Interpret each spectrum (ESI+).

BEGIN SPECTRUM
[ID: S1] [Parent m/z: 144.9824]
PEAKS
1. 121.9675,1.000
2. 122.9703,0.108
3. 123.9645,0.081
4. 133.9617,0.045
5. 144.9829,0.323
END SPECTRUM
Reads as inorganic or metal-containing ion. It comes off at 8.4 min.

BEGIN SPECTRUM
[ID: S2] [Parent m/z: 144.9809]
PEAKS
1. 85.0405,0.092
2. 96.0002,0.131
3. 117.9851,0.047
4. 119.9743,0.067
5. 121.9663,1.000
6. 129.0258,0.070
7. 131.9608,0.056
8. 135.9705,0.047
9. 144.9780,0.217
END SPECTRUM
Best ion formula, uncertain: C2H7ClO3P+. A better scan would help confirm this. Much of the strong signal is not assigned to this ion. It comes off at 8.4 min.

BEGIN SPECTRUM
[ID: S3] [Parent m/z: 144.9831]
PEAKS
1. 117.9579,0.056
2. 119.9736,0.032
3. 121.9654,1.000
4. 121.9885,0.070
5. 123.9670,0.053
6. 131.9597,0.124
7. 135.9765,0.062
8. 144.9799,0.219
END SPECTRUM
Reads as inorganic or metal-containing ion. It comes off at 8.5 min.

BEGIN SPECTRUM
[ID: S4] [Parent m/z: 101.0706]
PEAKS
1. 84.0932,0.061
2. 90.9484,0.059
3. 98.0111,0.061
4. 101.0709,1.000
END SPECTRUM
Best ion formula, uncertain: C4H9N2O+. A better scan would help confirm this. It comes off at 8.6 min.

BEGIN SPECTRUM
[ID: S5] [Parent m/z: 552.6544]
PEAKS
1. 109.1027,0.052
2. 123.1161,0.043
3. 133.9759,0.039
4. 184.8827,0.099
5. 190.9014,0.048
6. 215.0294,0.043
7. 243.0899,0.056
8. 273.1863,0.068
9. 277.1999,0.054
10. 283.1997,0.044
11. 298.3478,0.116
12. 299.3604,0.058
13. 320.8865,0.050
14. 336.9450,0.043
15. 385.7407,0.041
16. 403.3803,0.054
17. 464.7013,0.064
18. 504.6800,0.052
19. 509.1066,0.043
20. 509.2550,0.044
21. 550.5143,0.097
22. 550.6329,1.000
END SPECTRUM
Reads as inorganic or metal-containing ion. A better scan would help confirm this. It comes off at 8.6 min.

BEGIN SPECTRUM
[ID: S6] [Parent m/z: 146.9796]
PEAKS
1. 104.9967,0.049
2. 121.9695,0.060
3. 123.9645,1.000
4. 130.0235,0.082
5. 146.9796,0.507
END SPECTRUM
Reads as inorganic or metal-containing ion. It comes off at 8.7 min.

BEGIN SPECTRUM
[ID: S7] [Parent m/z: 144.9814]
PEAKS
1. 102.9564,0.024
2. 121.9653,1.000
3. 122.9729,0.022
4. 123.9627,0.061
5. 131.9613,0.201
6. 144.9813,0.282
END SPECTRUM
Reads as inorganic or metal-containing ion. It comes off at 8.7 min.

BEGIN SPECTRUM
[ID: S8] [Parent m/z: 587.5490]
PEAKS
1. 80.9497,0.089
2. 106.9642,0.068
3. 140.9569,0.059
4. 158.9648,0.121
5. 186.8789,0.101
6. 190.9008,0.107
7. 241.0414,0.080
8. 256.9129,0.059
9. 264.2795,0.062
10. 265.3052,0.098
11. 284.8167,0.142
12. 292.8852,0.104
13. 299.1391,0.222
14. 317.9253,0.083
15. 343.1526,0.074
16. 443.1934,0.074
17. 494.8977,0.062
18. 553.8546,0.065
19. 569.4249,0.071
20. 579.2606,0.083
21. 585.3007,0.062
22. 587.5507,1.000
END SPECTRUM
Best ion formula, uncertain: C36H72N2NaO2+. Another ion of the same compound would help confirm this. It comes off at 8.8 min.

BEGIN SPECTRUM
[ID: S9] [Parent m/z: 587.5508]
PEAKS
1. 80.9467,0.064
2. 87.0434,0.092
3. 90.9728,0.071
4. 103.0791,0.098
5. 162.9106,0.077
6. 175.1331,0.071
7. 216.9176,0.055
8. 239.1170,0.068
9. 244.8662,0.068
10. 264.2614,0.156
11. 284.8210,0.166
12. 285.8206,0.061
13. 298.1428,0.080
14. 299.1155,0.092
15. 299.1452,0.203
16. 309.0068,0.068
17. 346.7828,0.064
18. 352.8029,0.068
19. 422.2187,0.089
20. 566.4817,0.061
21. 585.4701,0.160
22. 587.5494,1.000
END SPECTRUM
Best ion formula, uncertain: C36H72N2NaO2+. Another ion of the same compound would help confirm this. It comes off at 8.8 min.

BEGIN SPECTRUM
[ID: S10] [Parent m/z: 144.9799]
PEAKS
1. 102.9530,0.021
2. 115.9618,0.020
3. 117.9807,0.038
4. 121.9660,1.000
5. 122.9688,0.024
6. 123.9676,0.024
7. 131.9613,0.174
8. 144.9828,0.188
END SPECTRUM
Reads as inorganic or metal-containing ion. It comes off at 8.8 min.

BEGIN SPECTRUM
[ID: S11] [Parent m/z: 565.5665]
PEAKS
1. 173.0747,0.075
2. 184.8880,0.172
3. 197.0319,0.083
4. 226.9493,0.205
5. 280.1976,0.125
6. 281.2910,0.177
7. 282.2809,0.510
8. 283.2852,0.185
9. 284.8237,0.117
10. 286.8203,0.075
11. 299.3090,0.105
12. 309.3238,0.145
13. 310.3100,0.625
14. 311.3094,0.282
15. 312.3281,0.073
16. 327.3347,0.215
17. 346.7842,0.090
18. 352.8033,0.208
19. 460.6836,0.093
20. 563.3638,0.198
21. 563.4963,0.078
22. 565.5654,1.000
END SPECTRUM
Best ion formula, uncertain: C36H73N2O2+. It comes off at 8.8 min.

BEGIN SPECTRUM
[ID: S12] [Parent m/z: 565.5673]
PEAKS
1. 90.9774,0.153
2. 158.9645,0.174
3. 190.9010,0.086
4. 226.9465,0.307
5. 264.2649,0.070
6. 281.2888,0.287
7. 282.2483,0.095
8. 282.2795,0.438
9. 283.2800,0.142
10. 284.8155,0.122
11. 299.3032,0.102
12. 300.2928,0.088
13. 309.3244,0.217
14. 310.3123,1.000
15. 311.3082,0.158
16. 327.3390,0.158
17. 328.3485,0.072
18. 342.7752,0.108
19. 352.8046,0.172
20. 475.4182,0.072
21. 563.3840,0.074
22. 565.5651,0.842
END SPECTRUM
Best ion formula, uncertain: C36H73N2O2+. It comes off at 8.8 min.

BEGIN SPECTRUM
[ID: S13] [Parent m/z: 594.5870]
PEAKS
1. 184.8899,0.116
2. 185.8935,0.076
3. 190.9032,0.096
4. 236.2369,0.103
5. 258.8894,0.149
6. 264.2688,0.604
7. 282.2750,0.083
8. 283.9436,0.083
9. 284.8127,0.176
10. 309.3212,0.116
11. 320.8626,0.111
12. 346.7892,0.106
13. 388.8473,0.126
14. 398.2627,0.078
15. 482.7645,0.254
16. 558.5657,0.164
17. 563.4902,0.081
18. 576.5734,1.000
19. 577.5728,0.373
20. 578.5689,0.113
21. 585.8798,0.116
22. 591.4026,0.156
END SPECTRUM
Reads as inorganic or metal-containing ion. It comes off at 8.9 min.

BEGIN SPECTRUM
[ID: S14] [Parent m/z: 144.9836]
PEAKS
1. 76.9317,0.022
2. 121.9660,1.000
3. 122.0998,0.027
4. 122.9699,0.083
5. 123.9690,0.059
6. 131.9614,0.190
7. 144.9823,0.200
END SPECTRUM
Reads as inorganic or metal-containing ion. It comes off at 8.9 min.

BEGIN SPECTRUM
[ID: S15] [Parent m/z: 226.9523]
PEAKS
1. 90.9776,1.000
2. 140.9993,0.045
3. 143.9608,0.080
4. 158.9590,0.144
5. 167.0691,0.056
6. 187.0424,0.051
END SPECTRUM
Likely salt cluster ion: C3HO4F3Na3+. It comes off at 9.0 min.

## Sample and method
Organism or sample type: Homo sapiens
Acquired on: impact
Extract: ethanol-water (9:1)
Time: day 0
Material: feces
Clinical group: healthy
Method: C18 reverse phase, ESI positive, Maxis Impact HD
Dataset: Malawi Legume Study
Tags: Stool, metabolomics
Repository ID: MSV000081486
